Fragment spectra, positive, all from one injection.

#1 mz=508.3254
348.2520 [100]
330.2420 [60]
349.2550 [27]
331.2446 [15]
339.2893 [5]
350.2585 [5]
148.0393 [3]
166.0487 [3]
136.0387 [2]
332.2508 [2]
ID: Best ion formula, uncertain: C28H46NO7+. RT = 9.9 min.
Fragment ions: 348.2520: C21H34NO3+; 339.2893: C21H39O3+; 330.2420: C21H32NO2+

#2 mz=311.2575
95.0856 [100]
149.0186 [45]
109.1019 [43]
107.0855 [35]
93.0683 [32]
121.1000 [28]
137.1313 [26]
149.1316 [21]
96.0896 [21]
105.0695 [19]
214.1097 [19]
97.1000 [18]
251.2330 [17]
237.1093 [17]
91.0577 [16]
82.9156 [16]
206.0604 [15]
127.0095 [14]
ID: Ion formula C19H35O3+; adduct and structure open. Some main peaks are unassigned, so the spectrum may be mixed. RT = 10.0 min

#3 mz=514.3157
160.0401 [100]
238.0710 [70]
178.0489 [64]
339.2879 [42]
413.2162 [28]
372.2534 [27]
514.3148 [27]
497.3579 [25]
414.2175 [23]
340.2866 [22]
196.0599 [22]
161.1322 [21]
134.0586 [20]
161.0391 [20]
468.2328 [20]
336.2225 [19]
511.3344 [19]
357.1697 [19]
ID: Small ions: 161.1322 C12H17+. No formula scored well. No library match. RT = 10.0 min

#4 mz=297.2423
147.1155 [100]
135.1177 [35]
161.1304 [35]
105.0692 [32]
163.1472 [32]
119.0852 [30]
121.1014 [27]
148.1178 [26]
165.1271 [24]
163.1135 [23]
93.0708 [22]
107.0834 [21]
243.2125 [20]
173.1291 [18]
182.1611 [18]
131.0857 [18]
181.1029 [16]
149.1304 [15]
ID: Ion formula C18H33O3+; adduct and structure open. This scan alone may not settle the call. RT = 10.0 min

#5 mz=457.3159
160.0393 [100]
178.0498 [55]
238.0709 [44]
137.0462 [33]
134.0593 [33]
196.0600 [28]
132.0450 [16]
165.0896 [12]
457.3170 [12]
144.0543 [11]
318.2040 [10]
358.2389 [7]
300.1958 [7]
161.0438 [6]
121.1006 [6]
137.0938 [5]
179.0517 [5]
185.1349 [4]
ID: Small ions: 144.0543 C8H6N3+, 121.1006 C9H13+. No formula scored well. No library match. RT = 10.1 min

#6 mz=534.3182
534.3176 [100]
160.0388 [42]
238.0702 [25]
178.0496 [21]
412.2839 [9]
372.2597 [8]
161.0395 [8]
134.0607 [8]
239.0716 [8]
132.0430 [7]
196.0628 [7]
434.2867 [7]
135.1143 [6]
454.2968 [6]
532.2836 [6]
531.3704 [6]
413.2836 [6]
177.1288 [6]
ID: No formula scored well. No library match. RT = 10.1 min

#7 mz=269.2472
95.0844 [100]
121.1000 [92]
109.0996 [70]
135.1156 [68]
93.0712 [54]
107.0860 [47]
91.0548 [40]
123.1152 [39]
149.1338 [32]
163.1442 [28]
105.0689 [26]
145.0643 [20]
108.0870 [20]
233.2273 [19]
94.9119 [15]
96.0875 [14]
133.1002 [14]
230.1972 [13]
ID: Small ions: 95.0844 C7H11+. No formula scored well. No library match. RT = 10.2 min

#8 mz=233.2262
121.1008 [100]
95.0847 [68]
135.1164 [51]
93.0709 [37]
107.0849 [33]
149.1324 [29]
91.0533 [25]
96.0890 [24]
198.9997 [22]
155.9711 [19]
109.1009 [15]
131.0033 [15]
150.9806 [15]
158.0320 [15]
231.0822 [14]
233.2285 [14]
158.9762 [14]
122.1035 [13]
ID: Ion formula C17H29+; adduct and structure open. Some main peaks are unassigned, so the spectrum may be mixed. RT = 10.3 min

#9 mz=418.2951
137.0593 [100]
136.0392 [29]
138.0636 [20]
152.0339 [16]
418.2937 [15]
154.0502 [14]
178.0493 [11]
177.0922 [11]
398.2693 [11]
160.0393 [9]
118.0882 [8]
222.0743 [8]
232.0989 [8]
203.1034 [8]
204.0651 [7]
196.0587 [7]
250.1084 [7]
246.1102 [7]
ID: Best ion formula, uncertain: C25H40NO4+. RT = 10.3 min.
Fragment ions: 418.2937: precursor; 222.0743: C11H12NO4+; 204.0651: C11H10NO3+; 178.0493: C9H8NO3+; 160.0393: C9H6NO2+; 154.0502: C7H8NO3+; 152.0339: C7H6NO3+; 137.0593: C8H9O2+; 136.0392: C7H6NO2+

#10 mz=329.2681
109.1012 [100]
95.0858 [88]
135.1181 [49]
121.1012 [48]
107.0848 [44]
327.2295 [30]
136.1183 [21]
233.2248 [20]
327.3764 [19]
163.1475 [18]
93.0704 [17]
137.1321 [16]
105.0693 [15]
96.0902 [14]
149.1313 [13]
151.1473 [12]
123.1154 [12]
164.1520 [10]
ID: [M+H]+ of C19H36O4; a weak lead is 1,2-dihydroxyheptadec-16-en-4-yl acetate, C=CCCCCCCCCCCCC(CC(O)CO)OC(C)=O or something close to it. RT = 10.3 min.
Fragment ions: 233.2248: C17H29+ (C2H8O4 lost); 163.1475: C12H19+; 151.1473: C11H19+; 149.1313: C11H17+; 137.1321: C10H17+; 121.1012: C9H13+; 109.1012: C8H13+; 107.0848: C8H11+; 105.0693: C8H9+; 95.0858: C7H11+; 93.0704: C7H9+
Ranked candidates for C19H36O4 [M+H]+: Avocadene 1-acetate, C=CCCCCCCCCCCCC(O)CC(O)COC(C)=O: 30%; 1,5-dihydroxyheptadec-16-en-3-yl acetate, C=CCCCCCCCCCCC(O)CC(CCO)OC(C)=O: 11%; 1,2-dihydroxyheptadec-16-en-4-yl acetate, C=CCCCCCCCCCCCC(CC(O)CO)OC(C)=O: 7%; [(3R,5R)-1,3-dihydroxyheptadec-16-en-5-yl] acetate, C=CCCCCCCCCCCC(CC(O)CCO)OC(C)=O: 7%; 3,5-dihydroxyheptadec-16-enyl acetate, C=CCCCCCCCCCCC(O)CC(O)CCOC(C)=O: 4%; none of these: 41%

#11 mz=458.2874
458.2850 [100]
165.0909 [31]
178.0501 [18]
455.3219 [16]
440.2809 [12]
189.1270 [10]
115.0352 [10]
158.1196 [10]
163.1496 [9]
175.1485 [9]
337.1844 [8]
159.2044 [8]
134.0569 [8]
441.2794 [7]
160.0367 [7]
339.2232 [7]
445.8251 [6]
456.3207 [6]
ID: Ion formula C25H41NNaO5+; adduct and structure open. This ion alone may not settle the call. RT = 10.4 min

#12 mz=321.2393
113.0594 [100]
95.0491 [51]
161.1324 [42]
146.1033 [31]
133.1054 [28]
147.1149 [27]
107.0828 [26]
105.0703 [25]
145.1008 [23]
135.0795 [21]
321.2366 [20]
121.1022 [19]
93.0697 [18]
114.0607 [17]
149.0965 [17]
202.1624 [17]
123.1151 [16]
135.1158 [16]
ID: Small ions: 113.0594 C6H9O2+, 105.0703 C8H9+, 95.0491 C6H7O+, 93.0697 C7H9+. No formula scored well. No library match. RT = 10.4 min

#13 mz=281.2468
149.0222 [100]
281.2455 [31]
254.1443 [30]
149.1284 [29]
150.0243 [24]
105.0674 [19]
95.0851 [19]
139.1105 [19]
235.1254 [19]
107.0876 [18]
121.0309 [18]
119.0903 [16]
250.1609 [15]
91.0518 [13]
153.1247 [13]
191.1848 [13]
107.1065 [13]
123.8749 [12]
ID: Best ion formula, uncertain: C18H33O2+. Some main peaks are unassigned, so the spectrum may be mixed. RT = 10.5 min

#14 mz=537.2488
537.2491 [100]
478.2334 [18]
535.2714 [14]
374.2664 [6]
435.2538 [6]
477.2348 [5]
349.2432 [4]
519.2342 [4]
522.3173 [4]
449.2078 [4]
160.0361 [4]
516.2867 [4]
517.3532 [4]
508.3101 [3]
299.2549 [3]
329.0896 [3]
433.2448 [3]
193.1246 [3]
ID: Ion formula C32H33N4O4+; adduct and structure open. This scan alone may not settle the call. RT = 10.5 min

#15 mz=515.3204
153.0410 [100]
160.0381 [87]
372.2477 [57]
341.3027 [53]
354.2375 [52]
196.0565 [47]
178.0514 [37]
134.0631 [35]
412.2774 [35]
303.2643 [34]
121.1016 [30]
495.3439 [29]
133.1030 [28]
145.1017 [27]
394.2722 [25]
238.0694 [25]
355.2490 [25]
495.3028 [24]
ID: Small ions: 121.1016 C9H13+. No formula scored well. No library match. RT = 10.7 min

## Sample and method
Listed for the study as a whole: Homo sapiens, Rattus norvegicus
MS platform: maXis
Preparation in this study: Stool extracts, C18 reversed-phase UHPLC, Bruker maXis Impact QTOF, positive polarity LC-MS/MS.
Material: stool
Method: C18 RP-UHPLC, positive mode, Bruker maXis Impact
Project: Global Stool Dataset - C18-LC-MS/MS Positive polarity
Keywords: Stool
